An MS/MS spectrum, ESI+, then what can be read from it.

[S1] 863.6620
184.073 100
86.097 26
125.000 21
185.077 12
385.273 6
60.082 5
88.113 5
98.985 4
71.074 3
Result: Low-mass fragments fit 86.097 C5H12N+, 60.082 C3H10N+. The spectrum may be mixed. It comes off at 613 s. Energy setting: 40.

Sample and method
Sample origin: Mus musculus
Mass spectrometer: Thermo Q Exactive Plus Orbitrap
Time: 3 days post-surgery
Treatment: transverse aortic constriction
Material: heart
Genotype: Fgf21 floxed control (wild type)
Method: positive ion mode, reversed phase C18
Run details: surgery: TAC
Dataset: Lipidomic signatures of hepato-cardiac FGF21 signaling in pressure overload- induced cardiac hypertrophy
